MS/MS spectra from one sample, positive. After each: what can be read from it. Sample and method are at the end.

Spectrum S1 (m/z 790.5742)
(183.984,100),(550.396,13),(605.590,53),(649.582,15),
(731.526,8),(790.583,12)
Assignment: Tentative composition C46H81NO7P+. A better scan would help confirm this. Much of the strong signal is not assigned to this ion. It comes off at 19.4 min.

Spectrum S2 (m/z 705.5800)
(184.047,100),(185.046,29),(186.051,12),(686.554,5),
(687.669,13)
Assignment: Tentative composition C40H82O7P+. A better scan would help confirm this. Much of the strong signal is not assigned to this ion. It comes off at 18.6 min.

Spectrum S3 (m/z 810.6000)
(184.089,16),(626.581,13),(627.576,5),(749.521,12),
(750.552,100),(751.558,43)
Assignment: Tentative composition C46H85NO8P+. A better scan would help confirm this. It comes off at 21.0 min.

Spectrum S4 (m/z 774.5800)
(184.088,46) <C13H12O+•>,(185.050,10),(385.309,26) <C26H41O2+>,(390.304,100),
(756.597,16)
Assignment: Tentative composition C46H81NO6P+. A better scan would help confirm this. Confidence 0.70. It comes off at 20.1 min.

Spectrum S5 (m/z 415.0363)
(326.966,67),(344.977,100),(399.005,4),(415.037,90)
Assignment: Reads as inorganic or metal-containing ion. Confidence 0.80. It comes off at 18.9 min.

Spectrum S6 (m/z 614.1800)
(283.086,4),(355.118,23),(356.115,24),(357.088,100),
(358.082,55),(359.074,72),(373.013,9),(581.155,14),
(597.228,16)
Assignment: Ranked ion formulas (unconfirmed): C29H32N3O10S+ (75% of fragment height). It comes off at 20.7 min.

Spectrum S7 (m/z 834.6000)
(146.982,40) <C2H5NaO4P+>,(184.074,5),(629.552,23) <C41H73O4+>,(651.533,100),
(775.526,56) <C43H77NaO8P+ (loss of C3H9N)>,(834.601,34) <precursor>
Assignment: Tentative composition C46H86NNaO8P+. Confidence 0.59. It comes off at 21.4 min.

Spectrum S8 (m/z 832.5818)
(146.982,38) <C2H5NaO4P+>,(341.306,8) <C21H41O3+>,(489.238,4) <C25H39NaO6P+>,(627.535,15),
(649.517,100),(773.509,17) <C43H75NaO8P+ (loss of C3H9N)>,(832.583,4) <precursor>
Assignment: Tentatively the lipid PC 38:4 (C46H84NO8P, [M+Na]+). Confidence 0.50. It comes off at 20.7 min.

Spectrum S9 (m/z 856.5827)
(146.982,38) <C2H5NaO4P+>,(513.239,5) <C27H39NaO6P+>,(651.536,19) <C43H71O4+>,(673.518,100),
(674.526,5),(797.511,11) <C45H75NaO8P+ (loss of C3H9N)>
Assignment: Tentatively the lipid PC 40:6 (C48H84NO8P, [M+Na]+). Confidence 0.61. It comes off at 20.3 min.

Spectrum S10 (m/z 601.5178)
(93.070,20) <C7H9+>,(95.085,72) <C7H11+>,(97.101,21) <C7H13+>,(107.086,19) <C8H11+>,
(109.101,48) <C8H13+>,(121.101,42) <C9H13+>,(123.117,31) <C9H15+>,(135.117,36) <C10H15+>,
(265.253,23) <C18H33O+>,(601.520,100) <precursor>
Assignment: C39H69O4+; most likely C39H70O5 as [M+H-H2O]+. No structure assigned. Confidence 0.84. It comes off at 19.7 min.

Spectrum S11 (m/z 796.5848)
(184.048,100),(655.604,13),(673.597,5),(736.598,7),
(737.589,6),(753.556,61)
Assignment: Tentative composition C45H83NO8P+. A better scan would help confirm this. It comes off at 19.9 min.

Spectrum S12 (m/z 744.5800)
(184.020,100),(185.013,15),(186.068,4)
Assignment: Tentative composition C42H81NO7P+. The selected precursor is its M+2 isotope peak. It comes off at 20.2 min.

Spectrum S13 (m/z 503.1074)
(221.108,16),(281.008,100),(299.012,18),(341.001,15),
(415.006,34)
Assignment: Reads as siloxane background ion. A better scan would help confirm this. Confidence 0.93. It comes off at 18.8 min.

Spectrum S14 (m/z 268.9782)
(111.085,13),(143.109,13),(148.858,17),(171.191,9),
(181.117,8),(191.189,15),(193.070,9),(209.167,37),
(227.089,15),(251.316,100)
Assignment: Reads as inorganic or metal-containing ion. A better scan would help confirm this. Confidence 0.78. It comes off at 20.6 min.

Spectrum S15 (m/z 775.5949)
(146.982,100),(184.074,5) <C5H15NO4P+>,(474.297,6) <C24H45NO6P+>,(570.548,54) <C35H72NO4+>,
(592.530,77) <C37H70NO4+ (loss of C5H14NO4P)>,(716.522,22) <C39H75NO8P+ (loss of C3H9N)>,(775.596,7) <precursor>
Assignment: Tentative composition C42H84N2O8P+. A better scan would help confirm this. Confidence 0.78. It comes off at 19.5 min.

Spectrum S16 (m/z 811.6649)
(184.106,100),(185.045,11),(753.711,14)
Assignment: Tentative composition C47H92N2O6P+. A better scan would help confirm this. Much of the strong signal is not assigned to this ion. It comes off at 19.5 min.

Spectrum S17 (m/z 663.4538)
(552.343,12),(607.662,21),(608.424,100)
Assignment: Composition C42H64O4P+; not identified further. A better scan would help confirm this. It comes off at 21.2 min.

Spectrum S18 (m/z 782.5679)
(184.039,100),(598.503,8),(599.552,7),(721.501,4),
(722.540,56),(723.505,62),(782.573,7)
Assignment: Tentatively the lipid PC 36:4 (C44H80NO8P, [M+H]+). Much of the strong signal is not assigned to this ion. It comes off at 19.0 min.

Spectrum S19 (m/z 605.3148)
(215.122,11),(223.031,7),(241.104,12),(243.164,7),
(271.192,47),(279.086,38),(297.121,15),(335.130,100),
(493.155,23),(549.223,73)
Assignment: Composition C33H51O6P2+; not identified further. A better scan would help confirm this. It comes off at 20.5 min.

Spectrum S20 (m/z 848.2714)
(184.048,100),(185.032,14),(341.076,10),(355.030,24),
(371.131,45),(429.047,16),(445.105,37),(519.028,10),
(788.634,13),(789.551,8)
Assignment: Reads as siloxane background ion. A better scan would help confirm this. Confidence 0.93. It comes off at 21.4 min.

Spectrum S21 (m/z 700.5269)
(337.308,24),(364.297,100) <C19H43NO3P+>,(682.623,16)
Assignment: Tentative composition C39H75NO7P+. Class: Glycerophospholipids. A better scan would help confirm this. Confidence 0.90. It comes off at 20.6 min.

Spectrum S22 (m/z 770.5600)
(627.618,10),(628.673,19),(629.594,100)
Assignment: Tentative composition C43H79NO8P+. The selected precursor is its M+2 isotope peak. It comes off at 21.2 min.

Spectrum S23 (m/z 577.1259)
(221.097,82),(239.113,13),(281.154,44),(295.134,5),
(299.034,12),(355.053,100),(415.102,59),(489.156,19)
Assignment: Reads as siloxane background ion. A better scan would help confirm this. Confidence 0.93. It comes off at 20.6 min.

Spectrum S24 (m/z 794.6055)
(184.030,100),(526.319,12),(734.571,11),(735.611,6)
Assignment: Tentative composition C46H85NO7P+. A better scan would help confirm this. Confidence 0.87. It comes off at 21.6 min.

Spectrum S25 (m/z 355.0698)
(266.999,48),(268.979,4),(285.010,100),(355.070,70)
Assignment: Reads as siloxane background ion. Confidence 0.95. It comes off at 20.6 min.

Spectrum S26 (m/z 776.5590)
(385.272,30) <C18H42O6P+>,(392.250,100),(758.533,15)
Assignment: Tentative composition C45H79NO7P+. Class: Glycerophospholipids. Confidence 0.76. It comes off at 21.6 min.

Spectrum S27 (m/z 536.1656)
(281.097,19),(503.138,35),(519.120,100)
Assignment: Reads as siloxane background ion. A better scan would help confirm this. Confidence 0.93. It comes off at 18.7 min.

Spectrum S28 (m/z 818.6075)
(184.033,59),(635.523,13),(759.533,100) <C45H76O7P+ (loss of C3H9N)>
Assignment: Tentative composition C48H85NO7P+. A better scan would help confirm this. Confidence 0.74. It comes off at 19.8 min.

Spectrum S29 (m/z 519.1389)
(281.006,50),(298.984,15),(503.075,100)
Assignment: Reads as siloxane background ion. A better scan would help confirm this. Confidence 0.93. It comes off at 18.8 min.

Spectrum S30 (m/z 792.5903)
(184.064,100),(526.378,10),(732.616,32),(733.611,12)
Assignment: Tentative composition C46H83NO7P+. Confidence 0.56. It comes off at 20.0 min.

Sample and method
Source: Homo sapiens
Instrument: LTQ Velos ETD
Preparation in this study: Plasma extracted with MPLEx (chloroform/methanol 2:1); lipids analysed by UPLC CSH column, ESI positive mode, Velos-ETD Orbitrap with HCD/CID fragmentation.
Sample: material: blood plasma; clinical group: undiagnosed disease network participant (proband or relative); method: LC-MS/MS lipidomics, positive mode
Study: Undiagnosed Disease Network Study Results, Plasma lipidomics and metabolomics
